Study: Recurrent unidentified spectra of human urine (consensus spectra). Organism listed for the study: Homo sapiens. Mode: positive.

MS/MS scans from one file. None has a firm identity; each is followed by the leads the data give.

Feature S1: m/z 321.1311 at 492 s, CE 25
85.0280/391 <C4H5O2+>
91.0537/103
105.0332/5513 <C7H5O+>
106.0365/364
118.0648/756
130.0646/138
130.0857/104
142.9381/183
146.0596/109
162.0546/322
176.1066/118
179.0024/376
192.0105/412
192.0327/140
203.0029/120
204.0111/110
205.9896/170
206.0098/95
206.9975/289
208.0057/686
210.0434/165
221.0133/187
233.0695/352
233.9845/185
234.9876/180
236.0000/201
236.0225/432
236.0879/106
237.0260/193
249.0086/124
251.9952/204
254.0334/196
265.0384/144
277.0959/372
279.9902/385
321.1310/10000 <C12H26KO7+ precursor>
Interpretation: [M+K]+ of C12H26O7, probably Hexaethylene glycol, OCCOCCOCCOCCOCCOCCO. This ion alone may not settle the call. Confidence 0.72.

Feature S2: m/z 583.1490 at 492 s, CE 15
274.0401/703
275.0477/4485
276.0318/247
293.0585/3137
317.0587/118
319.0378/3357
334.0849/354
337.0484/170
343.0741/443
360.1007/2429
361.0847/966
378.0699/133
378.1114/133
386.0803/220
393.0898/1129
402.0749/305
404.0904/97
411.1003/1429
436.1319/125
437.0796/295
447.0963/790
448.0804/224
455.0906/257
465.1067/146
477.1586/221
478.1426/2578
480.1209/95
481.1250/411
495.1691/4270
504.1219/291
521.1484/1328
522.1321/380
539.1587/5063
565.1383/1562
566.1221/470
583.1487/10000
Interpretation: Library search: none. No formula scored well. Precursor loses H2O to 565.1383, CO2 to 539.1587.

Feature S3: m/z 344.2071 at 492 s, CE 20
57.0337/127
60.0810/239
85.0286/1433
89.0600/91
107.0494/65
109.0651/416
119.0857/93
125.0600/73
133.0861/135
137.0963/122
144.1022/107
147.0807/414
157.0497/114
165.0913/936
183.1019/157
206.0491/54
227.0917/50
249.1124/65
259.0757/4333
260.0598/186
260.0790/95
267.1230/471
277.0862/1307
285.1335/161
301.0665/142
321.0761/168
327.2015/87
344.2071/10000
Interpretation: The ion is C17H30NO6+.

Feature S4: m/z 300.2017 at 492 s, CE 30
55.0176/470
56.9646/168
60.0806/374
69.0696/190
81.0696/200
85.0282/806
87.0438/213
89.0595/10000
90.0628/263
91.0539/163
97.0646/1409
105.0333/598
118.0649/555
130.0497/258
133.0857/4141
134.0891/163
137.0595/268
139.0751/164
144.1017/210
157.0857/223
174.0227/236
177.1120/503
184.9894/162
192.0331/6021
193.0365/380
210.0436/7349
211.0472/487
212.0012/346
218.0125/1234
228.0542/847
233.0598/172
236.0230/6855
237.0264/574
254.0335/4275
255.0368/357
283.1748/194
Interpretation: [M+NH4]+ of C12H26O7, probably Hexaethylene glycol, OCCOCCOCCOCCOCCOCCO. Some main peaks are unassigned, so the spectrum may be mixed.

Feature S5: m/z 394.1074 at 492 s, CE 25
84.0447/608 <C4H6NO+>
108.0446/207
136.0397/770 <C7H6NO2+>
140.0167/180
166.0325/327
182.0273/255
183.1018/168
193.0612/362
194.0273/123
208.0430/10000 <C10H10NO2S+ (C7H10N2O4 lost)>
211.0715/130
218.0430/109
218.0814/500 <C12H12NO3+ (C5H8N2O3S lost)>
218.1180/265
243.0441/125
277.0645/914 <C13H13N2O3S+ (C4H7NO3 lost)>
291.0801/134
301.0647/176
319.0755/166
352.0965/166
376.0967/137
Interpretation: C17H20N3O6S+; most likely C17H19N3O6S as [M+H]+. No structure assigned. Likely class: Carboxylic acids and derivatives. Confidence 0.73.

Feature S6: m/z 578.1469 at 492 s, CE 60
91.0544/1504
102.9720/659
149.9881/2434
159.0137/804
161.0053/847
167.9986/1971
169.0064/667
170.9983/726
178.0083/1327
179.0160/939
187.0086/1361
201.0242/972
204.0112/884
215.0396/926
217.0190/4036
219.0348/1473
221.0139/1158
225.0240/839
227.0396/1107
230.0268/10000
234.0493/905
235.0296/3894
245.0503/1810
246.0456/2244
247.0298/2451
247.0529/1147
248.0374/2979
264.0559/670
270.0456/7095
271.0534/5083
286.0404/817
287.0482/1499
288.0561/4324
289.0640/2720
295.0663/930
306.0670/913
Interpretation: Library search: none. No formula scored well. Fragments with one fitting formula: 91.0544 C7H7+. Possible markers: 91.0544 (benzyl or tropylium).

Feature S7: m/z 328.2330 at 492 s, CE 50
55.9341/1024
56.9645/5728
72.0805/2197
77.0381/693 <C6H5+>
79.0539/2190 <C6H7+>
81.0695/726 <C6H9+>
85.0282/10000 <C4H5O2+>
89.0594/6343 <C4H9O2+>
91.0538/1085 <C7H7+>
93.0696/1564 <C7H9+>
95.0489/2585 <C6H7O+>
105.0332/6367 <C7H5O+>
105.0695/688 <C8H9+>
106.0649/4548
107.0852/1937 <C8H11+>
110.0597/782
118.0649/2634
121.1009/958 <C9H13+>
124.0753/681
134.0597/2852
150.9838/1931
152.0704/4099 <C8H10NO2+ (C6H24O5 lost)>
167.0026/1931
167.9865/834
176.9871/693
177.9948/1703
179.0026/1176
192.0330/3311
193.0365/2357
193.9898/3406
205.9897/5801
210.0437/3186
211.0471/2247
212.0008/1355
224.0005/1561
225.0232/1223
Interpretation: Ion formula probably C14H34NO7+. This spectrum alone may not be enough to confirm it. Confidence 0.63.

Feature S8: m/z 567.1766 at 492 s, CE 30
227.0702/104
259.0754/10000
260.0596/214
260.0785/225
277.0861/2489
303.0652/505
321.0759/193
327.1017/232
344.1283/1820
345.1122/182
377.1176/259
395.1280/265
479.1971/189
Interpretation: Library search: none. Ranked ion formulas (unconfirmed): C32H27N2O8+ 0.50.

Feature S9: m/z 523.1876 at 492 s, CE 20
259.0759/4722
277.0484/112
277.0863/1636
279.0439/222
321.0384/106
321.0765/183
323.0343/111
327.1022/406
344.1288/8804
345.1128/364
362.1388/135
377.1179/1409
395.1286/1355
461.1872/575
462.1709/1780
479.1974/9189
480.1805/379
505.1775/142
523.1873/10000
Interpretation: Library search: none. Ranked ion formulas (unconfirmed): C31H27N2O6+ 0.45. Precursor loses CO2 to 479.1974.

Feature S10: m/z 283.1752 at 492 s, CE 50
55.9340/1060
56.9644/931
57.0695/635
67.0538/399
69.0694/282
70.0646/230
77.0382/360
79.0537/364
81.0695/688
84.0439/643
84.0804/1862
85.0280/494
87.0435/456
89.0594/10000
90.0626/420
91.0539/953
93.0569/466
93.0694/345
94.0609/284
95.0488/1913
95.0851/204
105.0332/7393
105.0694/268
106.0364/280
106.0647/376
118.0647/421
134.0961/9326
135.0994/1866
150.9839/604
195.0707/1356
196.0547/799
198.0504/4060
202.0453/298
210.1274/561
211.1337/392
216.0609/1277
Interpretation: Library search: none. No formula scored well. Fragments with one fitting formula: 89.0594 C4H9O2+, 57.0695 C4H9+. Possible markers: 89.0594 (polyethylene glycol unit).

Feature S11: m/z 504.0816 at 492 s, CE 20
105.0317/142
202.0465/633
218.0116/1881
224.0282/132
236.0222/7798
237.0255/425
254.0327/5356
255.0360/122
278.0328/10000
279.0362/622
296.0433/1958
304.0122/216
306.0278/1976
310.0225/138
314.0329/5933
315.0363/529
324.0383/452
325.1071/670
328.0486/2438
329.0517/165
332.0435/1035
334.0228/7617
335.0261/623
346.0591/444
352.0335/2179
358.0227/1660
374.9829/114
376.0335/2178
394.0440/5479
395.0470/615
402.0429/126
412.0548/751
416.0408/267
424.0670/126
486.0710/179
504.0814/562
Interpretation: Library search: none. No formula scored well. Precursor loses C6H10O4 to 358.0227, C6H8O6 to 328.0486.

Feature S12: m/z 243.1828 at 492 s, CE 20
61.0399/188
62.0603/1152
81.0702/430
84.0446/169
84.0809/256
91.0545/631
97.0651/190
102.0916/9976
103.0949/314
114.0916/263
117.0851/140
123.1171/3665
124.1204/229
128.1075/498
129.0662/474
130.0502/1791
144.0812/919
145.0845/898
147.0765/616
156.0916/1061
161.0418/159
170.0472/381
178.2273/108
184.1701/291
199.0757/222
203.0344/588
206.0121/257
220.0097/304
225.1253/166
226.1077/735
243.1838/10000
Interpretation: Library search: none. No formula scored well. Fragments with one fitting formula: 123.1171 C9H15+, 102.0916 C5H12NO+, 91.0545 C7H7+, 62.0603 C2H8NO+.

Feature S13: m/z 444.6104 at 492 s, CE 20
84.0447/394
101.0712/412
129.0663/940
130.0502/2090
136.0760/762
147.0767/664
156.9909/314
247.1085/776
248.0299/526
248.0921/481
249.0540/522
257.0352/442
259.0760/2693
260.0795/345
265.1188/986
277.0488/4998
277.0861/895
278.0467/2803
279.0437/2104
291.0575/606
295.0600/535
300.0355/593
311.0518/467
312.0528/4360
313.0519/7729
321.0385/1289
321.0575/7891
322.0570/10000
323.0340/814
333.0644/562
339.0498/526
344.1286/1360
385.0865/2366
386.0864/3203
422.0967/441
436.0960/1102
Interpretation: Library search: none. No formula scored well. Fragments with one fitting formula: 147.0767 C5H11N2O3+, 136.0760 C8H10NO+, 130.0502 C5H8NO3+, 129.0663 C5H9N2O2+.

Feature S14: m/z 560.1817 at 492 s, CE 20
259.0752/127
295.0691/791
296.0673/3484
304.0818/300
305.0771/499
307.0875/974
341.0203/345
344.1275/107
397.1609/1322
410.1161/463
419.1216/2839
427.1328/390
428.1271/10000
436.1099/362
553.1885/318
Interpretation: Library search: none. No formula scored well.

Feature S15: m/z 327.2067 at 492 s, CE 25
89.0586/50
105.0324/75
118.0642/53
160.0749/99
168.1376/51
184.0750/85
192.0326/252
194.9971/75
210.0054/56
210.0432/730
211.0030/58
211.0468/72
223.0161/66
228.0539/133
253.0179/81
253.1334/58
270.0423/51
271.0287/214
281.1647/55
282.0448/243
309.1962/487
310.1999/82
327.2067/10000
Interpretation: The ion is C20H27N2O2+. This scan alone may not settle the call.
